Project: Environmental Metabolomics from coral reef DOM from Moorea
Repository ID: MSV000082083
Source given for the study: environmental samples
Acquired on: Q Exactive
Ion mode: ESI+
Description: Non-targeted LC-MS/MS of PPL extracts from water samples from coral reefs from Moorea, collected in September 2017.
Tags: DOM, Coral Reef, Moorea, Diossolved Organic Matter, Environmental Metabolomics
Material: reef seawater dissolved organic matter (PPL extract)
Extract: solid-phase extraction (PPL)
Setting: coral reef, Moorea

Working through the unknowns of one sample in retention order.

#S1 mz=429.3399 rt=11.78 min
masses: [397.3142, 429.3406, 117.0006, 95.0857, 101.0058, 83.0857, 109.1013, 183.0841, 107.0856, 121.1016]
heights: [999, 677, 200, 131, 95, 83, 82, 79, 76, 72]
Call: Peaks explained: 397.3142 C24H45O2S+, 117.0006 C4H5O2S+, 95.0857 C7H11+. Ion formula probably C25H49O3S+. Confidence 0.52.

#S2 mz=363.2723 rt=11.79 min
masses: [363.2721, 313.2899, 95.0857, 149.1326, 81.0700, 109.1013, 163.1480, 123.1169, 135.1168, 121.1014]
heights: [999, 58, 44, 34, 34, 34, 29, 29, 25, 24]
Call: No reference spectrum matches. No formula scored well. Low-mass fragments fit 149.1326 C11H17+, 95.0857 C7H11+, 81.0700 C6H9+.

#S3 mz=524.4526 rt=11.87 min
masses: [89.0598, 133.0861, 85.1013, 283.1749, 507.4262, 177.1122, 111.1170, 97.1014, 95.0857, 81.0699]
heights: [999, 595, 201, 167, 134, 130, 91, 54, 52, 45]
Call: Main product ions: 283.1749 C12H27O7+, 85.1013 C6H13+. Tentatively CCCCCCCCCCCCCCCCOCCOCCOCCOCCOCCOCCO or a related isomer (C28H58O7, [M+NH4]+). Class: Organooxygen compounds. Confidence 0.56.
Candidates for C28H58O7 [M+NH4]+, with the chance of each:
- 0.56 CCCCCCCCCCCCCCCCOCCOCCOCCOCCOCCOCCO
- 0.44 none of these

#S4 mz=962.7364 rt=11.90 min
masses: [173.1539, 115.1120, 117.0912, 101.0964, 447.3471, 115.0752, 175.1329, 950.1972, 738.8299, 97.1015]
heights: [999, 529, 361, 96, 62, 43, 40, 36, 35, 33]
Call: Fragments: 173.1539 C10H21O2+, 117.0912 C6H13O2+, 115.1120 C7H15O+. Ion formula probably C49H104NO16+. Confidence 0.50.
Candidates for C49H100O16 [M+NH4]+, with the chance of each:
- 0.13 CCCCOCC(C)OCC(C)OCC(C)OCC(C)OCC(C)OCC(C)OCC(C)OCC(C)OCC(C)OCC(C)OCC(C)OCC(C)OCC(C)OCC(C)OCC(C)O (in silico)
- 0.87 none of these

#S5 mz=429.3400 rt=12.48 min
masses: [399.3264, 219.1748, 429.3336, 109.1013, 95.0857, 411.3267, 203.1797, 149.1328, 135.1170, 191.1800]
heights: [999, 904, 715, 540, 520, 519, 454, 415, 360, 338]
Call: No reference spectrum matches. No formula scored well. Low-mass fragments fit 149.1328 C11H17+, 109.1013 C8H13+, 95.0857 C7H11+.

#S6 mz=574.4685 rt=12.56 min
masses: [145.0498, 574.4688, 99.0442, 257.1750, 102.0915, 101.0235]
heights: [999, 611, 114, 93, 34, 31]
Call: Ion formula probably C30H65NNaO7+. Another ion of the same compound would help confirm this. Confidence 0.70.

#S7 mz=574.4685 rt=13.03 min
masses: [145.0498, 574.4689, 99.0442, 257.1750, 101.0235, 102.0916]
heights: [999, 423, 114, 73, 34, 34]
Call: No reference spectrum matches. No formula scored well. Low-mass fragments fit 145.0498 C6H9O4+, 99.0442 C5H7O2+.

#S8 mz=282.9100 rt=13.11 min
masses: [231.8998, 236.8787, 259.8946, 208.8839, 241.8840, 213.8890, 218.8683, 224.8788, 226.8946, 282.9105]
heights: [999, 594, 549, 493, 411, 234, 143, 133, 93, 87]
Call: Reads as inorganic or metal-containing ion. Confidence 0.80.

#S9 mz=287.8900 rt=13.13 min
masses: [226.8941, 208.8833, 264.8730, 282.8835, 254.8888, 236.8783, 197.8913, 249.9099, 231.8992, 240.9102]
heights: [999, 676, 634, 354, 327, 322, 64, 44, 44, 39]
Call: Reads as inorganic or metal-containing ion. Confidence 0.80.

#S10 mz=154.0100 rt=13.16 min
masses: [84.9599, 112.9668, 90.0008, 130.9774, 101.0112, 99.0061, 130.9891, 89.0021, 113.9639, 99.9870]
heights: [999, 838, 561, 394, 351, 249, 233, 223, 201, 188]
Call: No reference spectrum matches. No formula scored well.

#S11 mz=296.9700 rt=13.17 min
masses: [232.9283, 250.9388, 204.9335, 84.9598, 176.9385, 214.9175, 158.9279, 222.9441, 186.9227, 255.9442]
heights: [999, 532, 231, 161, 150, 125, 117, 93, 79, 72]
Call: Reads as inorganic or metal-containing ion. Confidence 0.80.

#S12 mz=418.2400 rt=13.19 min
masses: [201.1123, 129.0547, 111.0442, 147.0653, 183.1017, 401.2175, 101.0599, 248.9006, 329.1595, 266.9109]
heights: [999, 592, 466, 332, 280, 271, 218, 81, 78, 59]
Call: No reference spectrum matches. No formula scored well. Low-mass fragments fit 129.0547 C6H9O3+, 111.0442 C6H7O2+, 101.0599 C5H9O2+.

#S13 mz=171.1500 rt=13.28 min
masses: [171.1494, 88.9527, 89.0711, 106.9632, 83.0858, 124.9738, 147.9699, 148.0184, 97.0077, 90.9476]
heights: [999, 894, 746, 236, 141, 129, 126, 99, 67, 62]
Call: Main product ions: 89.0711 C3H9N2O+, 83.0858 C6H11+. Ion C9H19N2O+, likely [M+H]+ of C9H18N2O; structure open.

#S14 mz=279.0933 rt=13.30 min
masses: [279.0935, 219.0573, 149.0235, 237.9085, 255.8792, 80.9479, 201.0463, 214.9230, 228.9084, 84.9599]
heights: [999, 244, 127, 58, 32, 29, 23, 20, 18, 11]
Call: Composition C18H16OP+; not identified further.

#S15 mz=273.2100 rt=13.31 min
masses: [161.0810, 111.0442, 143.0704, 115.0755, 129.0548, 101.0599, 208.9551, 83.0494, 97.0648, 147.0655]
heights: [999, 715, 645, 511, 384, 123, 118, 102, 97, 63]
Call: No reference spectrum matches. No formula scored well.
